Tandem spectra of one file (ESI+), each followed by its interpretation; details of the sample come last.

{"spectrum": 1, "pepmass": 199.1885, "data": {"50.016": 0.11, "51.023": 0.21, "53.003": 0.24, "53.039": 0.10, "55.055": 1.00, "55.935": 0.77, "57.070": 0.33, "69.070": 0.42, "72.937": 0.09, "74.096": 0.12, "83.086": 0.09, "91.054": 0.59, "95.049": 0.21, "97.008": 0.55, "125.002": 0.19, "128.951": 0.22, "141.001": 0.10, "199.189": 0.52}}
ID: By mass alone: 74.096 C4H12N+. It comes off at 393 s.

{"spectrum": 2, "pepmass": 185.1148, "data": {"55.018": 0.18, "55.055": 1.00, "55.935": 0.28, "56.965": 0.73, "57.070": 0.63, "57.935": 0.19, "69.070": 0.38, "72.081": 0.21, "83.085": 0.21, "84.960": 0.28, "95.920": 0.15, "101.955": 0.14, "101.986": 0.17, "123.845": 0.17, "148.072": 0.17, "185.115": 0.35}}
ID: Tentative composition C8H18NaO3+. A better scan would help confirm this. It comes off at 392 s.

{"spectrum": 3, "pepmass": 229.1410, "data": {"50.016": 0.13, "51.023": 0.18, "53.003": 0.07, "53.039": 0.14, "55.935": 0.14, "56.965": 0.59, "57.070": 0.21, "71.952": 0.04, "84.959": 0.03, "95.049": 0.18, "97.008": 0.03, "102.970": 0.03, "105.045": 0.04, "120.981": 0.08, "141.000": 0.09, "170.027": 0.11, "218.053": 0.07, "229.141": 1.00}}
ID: Tentative composition C10H22NaO4+. The call may need more than this one scan. It comes off at 390 s.

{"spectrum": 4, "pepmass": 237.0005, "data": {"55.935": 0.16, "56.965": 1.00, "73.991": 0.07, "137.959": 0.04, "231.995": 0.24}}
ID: Likely inorganic or metal-containing ion. It comes off at 392 s.

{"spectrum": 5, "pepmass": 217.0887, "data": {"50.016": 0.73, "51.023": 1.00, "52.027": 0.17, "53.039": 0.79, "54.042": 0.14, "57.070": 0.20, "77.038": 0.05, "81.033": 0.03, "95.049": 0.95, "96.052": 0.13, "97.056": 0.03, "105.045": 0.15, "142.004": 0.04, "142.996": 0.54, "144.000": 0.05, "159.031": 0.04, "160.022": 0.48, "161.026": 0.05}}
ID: By mass alone: 95.049 C6H7O+, 57.070 C4H9+, 53.039 C4H5+, 51.023 C4H3+. Formula candidates: C10H17O3S+ (score 0.46, explains 56%). It comes off at 392 s.

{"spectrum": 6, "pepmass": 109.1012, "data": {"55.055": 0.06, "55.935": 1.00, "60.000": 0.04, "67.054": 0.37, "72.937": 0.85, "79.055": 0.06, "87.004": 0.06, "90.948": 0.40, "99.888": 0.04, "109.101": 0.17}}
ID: Tentative composition C8H13+. May be an in-source fragment. Some main peaks are unassigned, so the spectrum may be mixed. It comes off at 390 s.

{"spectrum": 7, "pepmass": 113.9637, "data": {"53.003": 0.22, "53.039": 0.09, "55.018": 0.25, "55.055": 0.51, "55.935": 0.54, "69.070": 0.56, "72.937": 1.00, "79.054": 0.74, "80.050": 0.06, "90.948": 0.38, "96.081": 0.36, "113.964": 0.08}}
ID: Likely iron adduct ion: FeC2H4NO+. It comes off at 392 s.

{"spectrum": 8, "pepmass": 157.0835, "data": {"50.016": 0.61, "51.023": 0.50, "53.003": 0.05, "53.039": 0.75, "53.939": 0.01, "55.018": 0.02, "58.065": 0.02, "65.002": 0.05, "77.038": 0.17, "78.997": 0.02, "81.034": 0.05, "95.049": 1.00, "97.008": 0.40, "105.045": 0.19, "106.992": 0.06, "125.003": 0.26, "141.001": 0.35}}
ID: Tentative composition C6H14NaO3+. The call may need more than this one scan. It comes off at 389 s.

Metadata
Sample origin: Homo sapiens
Acquired on: Q Exactive
Study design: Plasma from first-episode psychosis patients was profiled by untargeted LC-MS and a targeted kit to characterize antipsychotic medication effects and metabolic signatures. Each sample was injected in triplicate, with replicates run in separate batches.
Material: plasma
Clinical group: first episode psychosis
Data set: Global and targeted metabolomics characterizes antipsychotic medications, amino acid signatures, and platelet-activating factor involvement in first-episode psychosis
